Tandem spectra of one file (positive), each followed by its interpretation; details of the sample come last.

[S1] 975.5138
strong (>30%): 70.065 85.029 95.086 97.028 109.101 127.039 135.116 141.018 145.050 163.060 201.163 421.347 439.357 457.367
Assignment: Fragments with one fitting formula: 135.116 C10H15+, 109.101 C8H13+, 95.086 C7H11+, 85.029 C4H5O2+, 70.065 C4H8N+. Possible markers: 70.065 (proline immonium). No confident formula. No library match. Observed at 3.4 min.

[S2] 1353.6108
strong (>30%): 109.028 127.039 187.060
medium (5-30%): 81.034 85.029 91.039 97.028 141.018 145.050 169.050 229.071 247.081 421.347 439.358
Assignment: Fragments with one fitting formula: 91.039 C3H7O3+, 85.029 C4H5O2+. No confident formula. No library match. Observed at 3.4 min.

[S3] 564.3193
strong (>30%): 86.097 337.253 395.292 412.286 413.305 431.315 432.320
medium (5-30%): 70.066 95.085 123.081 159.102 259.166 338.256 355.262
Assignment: Best ion formula, uncertain: C27H50NO9S+. Observed at 3.4 min.
Peaks: 95.085 = C7H11+ | 123.081 = C8H11O+ | 159.102 = C8H15O3+ | 337.253 = C24H33O+ | 355.262 = C24H35O2+

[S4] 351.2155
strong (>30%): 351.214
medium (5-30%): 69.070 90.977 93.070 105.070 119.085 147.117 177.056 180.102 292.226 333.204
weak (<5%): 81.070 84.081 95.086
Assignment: Neutral losses: H2O to 333.204. Fragments with one fitting formula: 147.117 C11H15+, 119.085 C9H11+, 105.070 C8H9+, 95.086 C7H11+, 93.070 C7H9+, 84.081 C5H10N+, 81.070 C6H9+, 69.070 C5H9+. Possible markers: 84.081 (lysine or pipecolate immonium). No confident formula. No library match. Observed at 3.4 min.

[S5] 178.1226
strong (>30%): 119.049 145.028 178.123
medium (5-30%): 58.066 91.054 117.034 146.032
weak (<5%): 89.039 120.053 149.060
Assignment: Ion C11H16NO+, likely [M]+ of C11H16NO; structure open. Observed at 3.4 min.
Peaks: 58.066 = C3H8N+ | 89.039 = C7H5+ (loss of C4H11NO) | 91.054 = C7H7+ (loss of C4H9NO) | 119.049 = C8H7O+ (loss of C3H9N) | 178.123 = precursor
Possible structures for C11H16NO [M]+ (probability): (3-formylphenyl)methyl-trimethylazanium, C[N+](C)(C)Cc1cccc(C=O)c1 0.28 | trimethyl(phenacyl)azanium, C[N+](C)(C)CC(=O)c1ccccc1 0.17 | (2-formylphenyl)methyl-trimethylazanium, C[N+](C)(C)Cc1ccccc1C=O 0.10 | (4-formylphenyl)methyl-trimethylazanium, C[N+](C)(C)Cc1ccc(C=O)cc1 0.04 | none of these 0.41

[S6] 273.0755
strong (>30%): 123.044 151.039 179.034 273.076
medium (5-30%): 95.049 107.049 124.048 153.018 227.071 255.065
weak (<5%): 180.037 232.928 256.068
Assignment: Tentatively BIDD:ER0071, O=C1c2c(O)cc(O)cc2OCC1c1ccc(O)cc1 (C15H12O5, [M+H]+). Observed at 3.4 min.
Peaks: 95.049 = C6H7O+ | 107.049 = C7H7O+ | 123.044 = C7H7O2+ | 151.039 = C8H7O3+ | 153.018 = C7H5O4+ | 179.034 = C9H7O4+ (loss of C6H6O) | 227.071 = C14H11O3+ (loss of CH2O2) | 255.065 = C15H11O4+ (loss of H2O) | 273.076 = precursor
Possible structures for C15H12O5 [M+H]+ (probability): BIDD:ER0071, O=C1c2c(O)cc(O)cc2OCC1c1ccc(O)cc1 0.53 | 6-Hydroxydihydrodaidzein, O=C1c2cc(O)c(O)cc2OCC1c1ccc(O)cc1 0.18 | 8-Hydroxydihydrodaidzein, O=C1c2ccc(O)c(O)c2OCC1c1ccc(O)cc1 0.05 | 7,8-dihydroxy-3-(4-hydroxyphenyl)-3,4-dihydrochromen-2-one, O=C1Oc2c(ccc(O)c2O)CC1c1ccc(O)cc1 0.04 | none of these 0.20

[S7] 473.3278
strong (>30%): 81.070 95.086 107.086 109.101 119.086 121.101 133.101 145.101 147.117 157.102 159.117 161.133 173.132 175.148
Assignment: Fragments with one fitting formula: 173.132 C13H17+, 161.133 C12H17+, 159.117 C12H15+, 157.102 C12H13+, 147.117 C11H15+, 145.101 C11H13+, 133.101 C10H13+, 121.101 C9H13+, 119.086 C9H11+, 109.101 C8H13+, 107.086 C8H11+, 95.086 C7H11+, 81.070 C6H9+. No confident formula. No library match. Observed at 3.4 min.

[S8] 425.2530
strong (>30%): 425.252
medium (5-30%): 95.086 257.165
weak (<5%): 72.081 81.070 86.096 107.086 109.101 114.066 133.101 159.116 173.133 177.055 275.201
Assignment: Fragments with one fitting formula: 173.133 C13H17+, 159.116 C12H15+, 133.101 C10H13+, 109.101 C8H13+, 107.086 C8H11+, 95.086 C7H11+, 86.096 C5H12N+, 81.070 C6H9+, 72.081 C4H10N+. No confident formula. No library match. Observed at 3.4 min.

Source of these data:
Organism or sample type: Mus musculus
Acquired on: Q Exactive
Preparation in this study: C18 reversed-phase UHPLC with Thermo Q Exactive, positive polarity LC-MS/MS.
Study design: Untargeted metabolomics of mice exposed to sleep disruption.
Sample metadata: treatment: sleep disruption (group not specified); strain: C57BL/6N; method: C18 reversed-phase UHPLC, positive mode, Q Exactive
Data set: ONR MouseStudy
